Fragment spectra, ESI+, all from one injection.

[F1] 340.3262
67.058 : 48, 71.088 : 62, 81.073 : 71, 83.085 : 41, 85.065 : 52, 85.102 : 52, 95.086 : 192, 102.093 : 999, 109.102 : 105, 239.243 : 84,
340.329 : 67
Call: Small ions: 85.102 C6H13+, 85.065 C5H9O+. Eluted at 513 s.

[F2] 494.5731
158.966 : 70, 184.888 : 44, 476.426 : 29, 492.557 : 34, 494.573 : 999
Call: Reads as inorganic or metal-containing ion. Estimated probability 0.65. Eluted at 527 s.

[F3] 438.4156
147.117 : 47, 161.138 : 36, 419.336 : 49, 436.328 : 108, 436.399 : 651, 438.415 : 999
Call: Small ions: 147.117 C11H15+. Tentative formulas, best first: C28H56NS+ (score 0.13, explains 58%). Eluted at 528 s.

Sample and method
Source: Mus musculus
MS platform: impact
Preparation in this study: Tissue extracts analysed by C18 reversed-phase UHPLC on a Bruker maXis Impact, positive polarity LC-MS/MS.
This injection: method: C18 RP-UHPLC positive maXis Impact; material: vagina; treatment: Trichomonas colonization
Tags: SEED Grants, Mouse, Metabolomics, Vaginal Microbiome
